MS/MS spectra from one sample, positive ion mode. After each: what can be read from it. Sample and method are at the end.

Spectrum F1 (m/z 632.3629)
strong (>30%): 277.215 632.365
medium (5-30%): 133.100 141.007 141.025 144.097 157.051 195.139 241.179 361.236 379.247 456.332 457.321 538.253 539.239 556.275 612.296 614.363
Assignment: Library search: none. Formula: undetermined. Losses from the precursor: C6H8O6 to 456.332. tR 279 s.

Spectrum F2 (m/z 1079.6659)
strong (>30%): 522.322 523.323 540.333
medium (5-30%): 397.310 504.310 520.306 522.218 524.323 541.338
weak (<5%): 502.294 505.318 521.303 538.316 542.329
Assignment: Best ion formula, uncertain: C58H99N2O12S2+. Another ion of the same compound would help confirm this. Much of the strong signal is not assigned to this ion. tR 296 s.

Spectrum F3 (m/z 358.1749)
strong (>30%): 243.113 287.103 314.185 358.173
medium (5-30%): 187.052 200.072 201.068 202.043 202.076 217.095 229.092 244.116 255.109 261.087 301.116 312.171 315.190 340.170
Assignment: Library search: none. Formula: undetermined. Losses from the precursor: CO2 to 314.185, CH2O2 to 312.171. tR 164 s.

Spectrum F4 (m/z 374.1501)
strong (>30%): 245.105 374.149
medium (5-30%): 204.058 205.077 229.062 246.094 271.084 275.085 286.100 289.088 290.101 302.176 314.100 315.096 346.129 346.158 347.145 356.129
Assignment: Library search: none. Candidate ion formulas, none certain: C20H25NO4P+, score 0.44; C19H21FN3O4+, score 0.15. Losses from the precursor: CO to 346.158. tR 149 s.

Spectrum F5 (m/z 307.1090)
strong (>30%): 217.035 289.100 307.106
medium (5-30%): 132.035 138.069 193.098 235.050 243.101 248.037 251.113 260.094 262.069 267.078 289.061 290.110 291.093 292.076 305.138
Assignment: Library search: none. Formula: undetermined. Losses from the precursor: H2O to 289.100, C3H9N to 248.037. tR 208 s.

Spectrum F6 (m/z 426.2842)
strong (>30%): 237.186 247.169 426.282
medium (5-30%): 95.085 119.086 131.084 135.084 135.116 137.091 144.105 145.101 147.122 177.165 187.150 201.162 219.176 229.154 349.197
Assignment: Best ion formula, uncertain: C23H40NO6+. tR 277 s.

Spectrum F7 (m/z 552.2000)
strong (>30%): 261.106 332.176 376.161 377.170
medium (5-30%): 233.073 [C12H10FN2O2+] 305.098 333.180
weak (<5%): 287.086 301.122 330.157 332.102 [C16H15FN3O4+] 358.146
Assignment: Best ion formula, uncertain: C25H31FN3O10+. Likely class: Quinolines and derivatives. tR 174 s.
Structure candidates for C25H30FN3O10 [M+H]+, most likely first: CCN1CCN(c2c(F)cc3c(=O)c(C(=O)OC4OC(C(=O)O)C(O)C(O)C4O)cn4c3c2OCC4C)CC1 (in silico) 0.13; something else 0.87

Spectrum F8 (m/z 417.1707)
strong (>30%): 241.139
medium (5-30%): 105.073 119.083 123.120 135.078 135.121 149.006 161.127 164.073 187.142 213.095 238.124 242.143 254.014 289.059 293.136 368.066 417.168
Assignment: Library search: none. Formula: undetermined. Losses from the precursor: C6H8O6 to 241.139. tR 243 s.

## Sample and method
Source given for the study: animalia
Instrument: maXis
Preparation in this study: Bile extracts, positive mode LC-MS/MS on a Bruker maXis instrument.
Method: positive mode LC-MS/MS, maXis
Material: bile
Data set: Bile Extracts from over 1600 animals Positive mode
